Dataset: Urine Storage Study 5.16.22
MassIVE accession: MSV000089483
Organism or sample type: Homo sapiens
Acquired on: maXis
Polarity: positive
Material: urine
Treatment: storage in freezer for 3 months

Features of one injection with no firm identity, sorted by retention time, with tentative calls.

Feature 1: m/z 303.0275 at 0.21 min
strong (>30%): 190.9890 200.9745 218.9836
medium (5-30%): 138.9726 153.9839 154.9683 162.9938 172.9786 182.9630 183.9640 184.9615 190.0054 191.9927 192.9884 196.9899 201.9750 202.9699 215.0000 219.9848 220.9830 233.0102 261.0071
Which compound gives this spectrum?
Likely inorganic or metal-containing ion. (p = 0.80)

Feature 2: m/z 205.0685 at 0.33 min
strong (>30%): 85.0278 [C4H5O2+] 100.0750
medium (5-30%): 70.0663 84.9554 86.0343 88.0868 98.0613 101.0947 115.0528 118.0628 129.0768 130.0652 143.0691 144.0997 146.0591 159.0927
weak (<5%): 71.0608 126.0912 145.0499 [C6H9O4+ (H5NaO2 lost)] 158.1286
Annotation?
[M+Na]+ of C6H14O6; probably Mannitol, OCC(O)C(O)C(O)C(O)CO or a near isomer. A better scan would help confirm this. (p = 0.80).
Possible structures for C6H14O6 [M+Na]+ (probability): Mannitol, OCC(O)C(O)C(O)C(O)CO: 0.80; not listed: 0.20

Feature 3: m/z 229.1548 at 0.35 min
strong (>30%): 142.0860 [C7H12NO2+ (C4H9NO lost)] 229.1547 [precursor]
medium (5-30%): 70.0654 [C4H8N+] 96.0805 [C6H10N+] 114.0634 124.0755 [C7H10NO+] 143.0889
weak (<5%): 100.0754 114.0909 116.0700 169.0358 170.0807
What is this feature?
Tentatively Tmap, CC(C(=O)N1CCCC1C(=O)[O-])[N+](C)(C)C (C11H21N2O3, [M]+). (p = 0.67).
Possible structures for C11H20N2O3 [M]+ (probability): Tmap, CC(C(=O)N1CCCC1C(=O)[O-])[N+](C)(C)C: 0.67; not listed: 0.33

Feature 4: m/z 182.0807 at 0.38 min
strong (>30%): 91.0538 [C7H7+ (C2H5NO3 lost)] 95.0489 [C6H7O+ (C3H5NO2 lost)] 119.0469 123.0431 [C7H7O2+ (C2H5NO lost)] 126.0906 [C7H12NO+ (C2O2 lost)] 136.0752 [C8H10NO+ (CH2O2 lost)] 138.0666 [C8H10O2+•] 148.0396 [C8H6NO2+ (CH6O lost)]
medium (5-30%): 92.0579 98.0599 [C5H8NO+ (C4H4O2 lost)] 105.0437 107.0483 [C7H7O+ (C2H5NO2 lost)] 108.0538 110.0713 121.0753 122.0600 [C7H8NO+ (C2H4O2 lost)] 124.0494 135.0661 137.0814 163.0593 164.0713 166.0498 [C8H8NO3+ (CH4 lost)]
Which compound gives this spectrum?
Tentative composition C9H12NO3+. (p = 0.88)

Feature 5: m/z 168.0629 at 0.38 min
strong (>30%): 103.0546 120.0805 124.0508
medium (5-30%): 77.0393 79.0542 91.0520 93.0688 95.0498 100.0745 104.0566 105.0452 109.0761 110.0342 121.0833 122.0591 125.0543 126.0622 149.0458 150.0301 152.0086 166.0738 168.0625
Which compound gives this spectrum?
C8H10NO3+; most likely C8H9NO3 as [M+H]+. No structure assigned.

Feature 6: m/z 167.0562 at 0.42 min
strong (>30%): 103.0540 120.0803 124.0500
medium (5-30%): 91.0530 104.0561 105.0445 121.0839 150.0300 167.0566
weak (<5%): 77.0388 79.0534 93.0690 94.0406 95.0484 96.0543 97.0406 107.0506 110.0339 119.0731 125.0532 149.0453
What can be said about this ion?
C6H7N4O2+; most likely C6H6N4O2 as [M+H]+. No structure assigned. Much of the strong signal is not assigned to this ion.

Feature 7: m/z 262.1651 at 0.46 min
strong (>30%): 84.0443 [C4H6NO+] 85.0291 [C4H5O2+] 91.0538 [C7H7+] 130.0488 [C5H8NO3+]
medium (5-30%): 100.0742 120.0789 136.0778 144.1010 [C7H14NO2+] 147.0768 166.0869 262.1658 [precursor]
weak (<5%): 86.0965 [C5H12N+] 102.0533 104.0526 114.0662 129.0693 [C10H9+] 145.0499 147.0543 148.0359 149.0572
Which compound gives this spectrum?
Tentatively the lipid CAR 5:0;O (C12H23NO5, [M+H]+). A better scan would help confirm this. (p = 0.59)

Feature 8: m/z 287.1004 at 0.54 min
strong (>30%): 85.0279 [C4H5O2+] 112.0506 154.0627 [C9H9NNa+] 180.1014 [C10H14NO2+] 287.0993 [precursor]
medium (5-30%): 84.0812 [C5H10N+] 95.0228 [C4H3N2O+] 100.0762 [C5H10NO+] 101.0581 109.0272 [C6H5O2+] 111.0430 [C6H7O2+] 113.0578 [C4H10NaO2+] 114.0680 116.0714 123.0502 129.0546 [C6H9O3+] 144.0999 151.0449 152.0353 156.9965 199.0063 270.0721 [C13H13NNaO4+ (NH3 lost)]
Annotation?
[M+Na]+ of C13H16N2O4, probably Phenylacetylglutamine, NC(=O)CCC(NC(=O)Cc1ccccc1)C(=O)O. A better scan would help confirm this. (p = 0.86).
Possible structures for C13H16N2O4 [M+Na]+ (probability): Phenylacetylglutamine, NC(=O)CCC(NC(=O)Cc1ccccc1)C(=O)O: 0.86; not listed: 0.14

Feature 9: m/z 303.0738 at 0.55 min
strong (>30%): 127.0386 [C6H7O3+] 129.0548 [C6H9O3+] 188.0690
medium (5-30%): 85.0290 [C4H5O2+] 86.0965 [C5H12N+] 107.0463 113.0211 114.0633 122.0597 [C7H8NO+] 126.0535 128.0400 130.0641 [C9H8N+] 132.0816 132.1021 141.0182 [C6H5O4+] 143.0700 [C7H11O3+] 143.1205 146.0587 [C9H8NO+] 152.0802 159.0931
weak (<5%): 156.0699
Best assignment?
[M+K]+ of C13H16N2O4, probably Phenylacetylglutamine, NC(=O)CCC(NC(=O)Cc1ccccc1)C(=O)O. This ion alone may not settle the call. (p = 0.88)

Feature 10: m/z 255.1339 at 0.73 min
strong (>30%): 121.0291 [C7H5O2+] 148.1114 [C10H14N+]
medium (5-30%): 84.0805 [C5H10N+] 94.0657 [C6H8N+] 120.0809 [C8H10N+] 122.0587 132.0797 [C9H10N+] 133.0892 134.0968 [C9H12N+] 143.0727 146.0965 [C10H12N+] 149.1141 158.0945 163.1201 175.1225 [C11H15N2+ (CH4O4 lost)]
weak (<5%): 98.0968 [C6H12N+] 100.0756 122.0960 [C8H12N+] 130.0876 148.0752 [C9H10NO+] 176.1231 195.1151
Which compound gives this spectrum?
C12H19N2O4+; most likely C12H18N2O4 as [M+H]+. No structure assigned. (p = 0.87).
Possible structures for C12H18N2O4 [M+H]+ (probability): pyrraline, NC(CCCCn1c(C=O)ccc1CO)C(=O)O: 0.30; not listed: 0.70

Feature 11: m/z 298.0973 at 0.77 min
strong (>30%): 136.0621 [C5H6N5+] 150.0773 [C6H8N5+]
medium (5-30%): 85.0272 114.0665 [C4H8N3O+] 120.0805 [C8H10N+] 137.0647
weak (<5%): 100.0762 [C5H10NO+] 119.0363 126.0535 126.0881 127.1184 130.0504 [C5H8NO3+] 130.0846 145.0310 [C6H9O2S+] 151.0859 196.0497
Identity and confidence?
[M+H]+ of C11H15N5O3S; probably 5'-methylthioadenosine, CSCC1OC(n2cnc3c(N)ncnc32)C(O)C1O or a near isomer. (p = 0.74).
Possible structures for C11H15N5O3S [M+H]+ (probability): 5'-methylthioadenosine, CSCC1OC(n2cnc3c(N)ncnc32)C(O)C1O: 0.38; not listed: 0.62

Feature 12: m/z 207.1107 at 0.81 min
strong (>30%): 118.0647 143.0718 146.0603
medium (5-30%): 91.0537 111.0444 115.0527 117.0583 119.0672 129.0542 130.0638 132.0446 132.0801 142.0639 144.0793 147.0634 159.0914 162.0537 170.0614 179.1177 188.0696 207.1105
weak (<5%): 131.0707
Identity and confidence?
Composition C9H16N2NaO2+; not identified further. This ion alone may not settle the call.

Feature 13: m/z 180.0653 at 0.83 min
strong (>30%): 105.0342 [C7H5O+ (C2H5NO2 lost)]
medium (5-30%): 77.0387 [C6H5+] 78.0349 95.0489 [C6H7O+ (C3H3NO2 lost)] 106.0375 124.0492
weak (<5%): 96.0457
What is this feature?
Tentative composition C9H10NO3+. This ion alone may not settle the call. (p = 0.66)

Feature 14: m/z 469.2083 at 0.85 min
strong (>30%): 130.0494 [C5H8NO3+] 188.0706 [C11H10NO2+] 287.0998
medium (5-30%): 123.0538 129.0662 [C5H9N2O2+] 131.0538 136.0749 [C8H10NO+] 146.0602 [C9H8NO+] 147.0757 [C5H11N2O3+] 169.0575 189.0745 205.0978 207.1104 211.0566 265.1197 [C16H15N3O+•] 270.0730 288.1040
weak (<5%): 84.0441 [C4H6NO+] 118.0672 144.0801 [C10H10N+] 159.0912 [C10H11N2+] 248.0930
Identity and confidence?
Tentative composition C24H29N4O6+. A better scan would help confirm this. (p = 0.70)

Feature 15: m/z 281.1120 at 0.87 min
strong (>30%): 120.0801 [C8H10N+]
medium (5-30%): 79.0554 100.0744 103.0534 [C8H7+] 105.0325 [C7H5O+] 114.0647 121.0273 [C7H5O2+] 121.0816 130.0471 146.0594 [C9H8NO+] 146.0983 162.0217 163.0348 [C4H7N2O5+] 166.0833 177.1011 [C10H13N2O+] 178.1169 188.0728
Annotation?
Tentatively beta-aspartyl-phenylalanine, NC(CC(=O)NC(Cc1ccccc1)C(=O)O)C(=O)O (C13H16N2O5, [M+H]+). (p = 0.50).
Possible structures for C13H16N2O5 [M+H]+ (probability): beta-aspartyl-phenylalanine, NC(CC(=O)NC(Cc1ccccc1)C(=O)O)C(=O)O: 0.50; Asp-Phe, NC(CC(=O)O)C(=O)NC(Cc1ccccc1)C(=O)O: 0.06; not listed: 0.44

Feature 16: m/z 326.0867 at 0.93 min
strong (>30%): 132.0443 [C8H6NO+]
medium (5-30%): 114.0683 130.0493 [C5H8NO3+] 133.0483 134.0633 151.0489
Which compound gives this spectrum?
C14H16NO8+; most likely C14H15NO8 as [M+H]+. No structure assigned. (p = 0.90).
Possible structures for C14H15NO8 [M+H]+ (probability): O=C1Nc2ccccc2C1OC1OC(C(=O)O)C(O)C(O)C1O (in silico): 0.20; Dihyroxy-1H-indole glucuronide I, O=C(O)C1OC(Oc2cc3[nH]ccc3cc2O)C(O)C(O)C1O: 0.04; not listed: 0.76

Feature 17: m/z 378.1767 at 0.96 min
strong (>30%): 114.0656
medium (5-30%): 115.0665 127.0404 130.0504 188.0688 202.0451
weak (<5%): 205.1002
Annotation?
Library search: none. Tentative formulas, best first: C17H24N5O5+ 0.12. By mass alone: 114.0656 C4H8N3O+.

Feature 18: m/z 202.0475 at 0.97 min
strong (>30%): 118.0649 [C8H8N+ (CHNaO3 lost)] 143.0728 144.0801 146.0590
medium (5-30%): 91.0563 115.0545 [C9H7+ (H2NNaO3 lost)] 117.0562 [C8H7N+•] 130.0651 132.0797 142.0653 159.0921 170.0599 188.0694
weak (<5%): 90.0464 105.0700 [C8H9+ (CNNaO3 lost)] 123.0439 125.9988 139.0429
Annotation?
Tentative composition C9H9NNaO3+. Possibly formed in the source. (p = 0.79)

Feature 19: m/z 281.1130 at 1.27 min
strong (>30%): 120.0805 [C8H10N+]
medium (5-30%): 92.0499 [C6H6N+] 93.0719 100.0770 103.0526 107.0499 [C7H7O+] 108.0441 [C6H6NO+] 121.0819 124.0874 125.0883 136.0787 147.0915 [C9H11N2+] 148.1147 150.0760 [C5H12NO4+] 166.0846 170.0432 186.0341 195.0719 204.0450 238.0750
What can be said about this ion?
C13H17N2O5+; most likely C13H16N2O5 as [M+H]+. No structure assigned. (p = 0.75).
Possible structures for C13H16N2O5 [M+H]+ (probability): H-phe-asp-oh, NC(Cc1ccccc1)C(=O)NC(CC(=O)O)C(=O)O: 0.29; Asp-Phe, NC(CC(=O)O)C(=O)NC(Cc1ccccc1)C(=O)O: 0.11; beta-aspartyl-phenylalanine, NC(CC(=O)NC(Cc1ccccc1)C(=O)O)C(=O)O: 0.04; O=C(O)NCCC(=O)NC(Cc1ccccc1)C(=O)O (in silico): 0.04; not listed: 0.52

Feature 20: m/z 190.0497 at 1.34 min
strong (>30%): 144.0443 [C9H6NO+ (CH2O2 lost)] 146.0597 [C9H8NO+ (CO2 lost)] 162.0544 [C9H8NO2+ (CO lost)]
medium (5-30%): 89.0374 [C7H5+] 116.0498 [C8H6N+ (C2H2O3 lost)] 117.0533 118.0649 [C8H8N+ (C2O3 lost)] 119.0482 [C8H7O+ (C2HNO2 lost)] 163.0566
weak (<5%): 91.0549 [C7H7+ (C3HNO3 lost)] 103.0524 115.0533 120.0830 128.0462 142.0681 143.0739 145.0470 147.0615
Annotation?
[M+H]+ of C10H7NO3, probably Kynurenic acid, O=C(O)c1cc(=O)c2ccccc2[nH]1. (p = 0.75).
Possible structures for C10H7NO3 [M+H]+ (probability): Kynurenic acid, O=C(O)c1cc(=O)c2ccccc2[nH]1: 0.75; 8-hydroxy-2-quinolinecarboxylic acid, O=C(O)c1ccc2cccc(O)c2n1: 0.05; not listed: 0.20

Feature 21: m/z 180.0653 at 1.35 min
strong (>30%): 105.0342 [C7H5O+ (C2H5NO2 lost)]
medium (5-30%): 77.0385 [C6H5+] 95.0491 [C6H7O+ (C3H3NO2 lost)] 106.0376
weak (<5%): 78.0414
Identity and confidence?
Tentative composition C9H10NO3+. This spectrum alone may not be enough to confirm it. (p = 0.58)

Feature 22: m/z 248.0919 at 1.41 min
strong (>30%): 118.0646 [C8H8N+] 144.0804 [C10H10N+] 146.0595 [C9H8NO+] 188.0712 [C11H10NO2+ (C2H4O2 lost)]
medium (5-30%): 84.0436 [C4H6NO+] 85.0290 [C4H5O2+] 115.0539 [C9H7+] 117.0666 119.0676 142.0650 [C10H8N+] 143.0735 [C10H9N+•] 145.0828 147.0642 170.0603 [C11H8NO+ (C2H6O3 lost)] 180.0622 189.0741
weak (<5%): 91.0533 105.0315 155.0605 160.0750 [C10H10NO+ (C3H4O3 lost)]
Which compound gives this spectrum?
C13H14NO4+; most likely C13H13NO4 as [M+H]+. No structure assigned. (p = 0.81)
